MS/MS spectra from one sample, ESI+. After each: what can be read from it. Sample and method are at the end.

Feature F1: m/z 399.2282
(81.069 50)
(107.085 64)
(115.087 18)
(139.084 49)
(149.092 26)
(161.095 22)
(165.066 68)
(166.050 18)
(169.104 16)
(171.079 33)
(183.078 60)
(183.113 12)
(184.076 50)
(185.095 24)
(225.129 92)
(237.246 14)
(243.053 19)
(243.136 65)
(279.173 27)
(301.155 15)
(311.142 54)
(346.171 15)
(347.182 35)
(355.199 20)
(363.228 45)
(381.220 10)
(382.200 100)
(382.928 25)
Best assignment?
Small ions: 115.087 C5H11N2O+, 107.085 C8H11+, 81.069 C6H9+. No confident formula. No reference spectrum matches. Elutes at 6.7 min.

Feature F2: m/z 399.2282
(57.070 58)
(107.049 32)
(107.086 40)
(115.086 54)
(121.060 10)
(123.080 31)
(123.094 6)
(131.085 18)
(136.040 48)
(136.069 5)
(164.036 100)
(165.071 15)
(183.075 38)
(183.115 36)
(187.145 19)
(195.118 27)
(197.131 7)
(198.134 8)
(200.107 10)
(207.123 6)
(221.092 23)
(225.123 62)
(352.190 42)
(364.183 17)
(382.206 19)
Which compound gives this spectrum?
Small ions: 131.085 C10H11+, 115.086 C5H11N2O+, 107.049 C7H7O+, 57.070 C4H9+. No confident formula. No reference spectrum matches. Elutes at 6.7 min.

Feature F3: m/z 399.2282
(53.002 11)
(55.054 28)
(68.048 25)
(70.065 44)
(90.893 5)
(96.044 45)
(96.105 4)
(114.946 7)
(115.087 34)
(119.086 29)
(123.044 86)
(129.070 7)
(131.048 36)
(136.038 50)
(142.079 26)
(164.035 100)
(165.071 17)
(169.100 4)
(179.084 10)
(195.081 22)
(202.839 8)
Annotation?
Small ions: 129.070 C10H9+, 123.044 C7H7O2+, 119.086 C9H11+, 115.087 C5H11N2O+, 96.044 C5H6NO+, 70.065 C4H8N+, 55.054 C4H7+. Candidate ion formulas, none certain: C23H31N2O4+ 0.24. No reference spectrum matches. Elutes at 6.7 min.

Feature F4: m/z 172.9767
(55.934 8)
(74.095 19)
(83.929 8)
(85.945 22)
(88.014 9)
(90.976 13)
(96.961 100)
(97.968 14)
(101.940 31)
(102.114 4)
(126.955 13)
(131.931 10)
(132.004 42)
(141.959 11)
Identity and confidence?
Reads as inorganic or metal-containing ion. Elutes at 6.8 min.

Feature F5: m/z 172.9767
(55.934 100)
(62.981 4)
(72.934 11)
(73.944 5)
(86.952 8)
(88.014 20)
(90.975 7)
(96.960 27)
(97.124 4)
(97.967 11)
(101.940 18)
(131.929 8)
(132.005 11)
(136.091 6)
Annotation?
Reads as inorganic or metal-containing ion. Elutes at 6.8 min.

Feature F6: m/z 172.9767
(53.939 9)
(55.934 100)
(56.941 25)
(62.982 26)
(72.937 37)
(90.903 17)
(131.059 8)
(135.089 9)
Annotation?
Reads as inorganic or metal-containing ion. Elutes at 6.8 min.

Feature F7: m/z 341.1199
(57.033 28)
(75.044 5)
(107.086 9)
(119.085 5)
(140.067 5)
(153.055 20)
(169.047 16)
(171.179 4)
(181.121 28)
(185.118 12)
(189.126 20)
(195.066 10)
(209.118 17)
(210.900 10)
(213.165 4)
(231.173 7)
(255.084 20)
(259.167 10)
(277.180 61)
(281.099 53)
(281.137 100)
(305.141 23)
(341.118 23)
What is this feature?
Best ion formula, uncertain: C14H22NaO8+. Elutes at 6.8 min.

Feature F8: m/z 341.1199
(58.073 9)
(68.058 36)
(68.074 5)
(69.071 46) [C5H9+]
(79.055 45) [C6H7+]
(81.070 34) [C6H9+]
(85.064 36) [C5H9O+]
(93.067 25)
(95.085 18) [C7H11+]
(107.085 19) [C8H11+]
(125.023 19) [C6H5O3+]
(125.059 100) [C7H9O2+]
(135.118 15)
(154.997 10)
(253.728 7)
Best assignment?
Best ion formula, uncertain: C14H22NaO8+. A better scan would help confirm this. Elutes at 6.8 min.

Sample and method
Source: Aspergillus section Flavi
Mass spectrometer: Agilent Quadrupole Time-of-Flight LC/MS
Preparation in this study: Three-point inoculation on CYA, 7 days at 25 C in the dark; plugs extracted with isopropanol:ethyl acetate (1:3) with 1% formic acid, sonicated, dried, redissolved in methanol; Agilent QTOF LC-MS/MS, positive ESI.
Run details: material: agar culture plugs; medium: Czapek yeast agar (CYA); time: 7 days; extract: isopropanol:ethyl acetate (1:3) with 1% formic acid
Project: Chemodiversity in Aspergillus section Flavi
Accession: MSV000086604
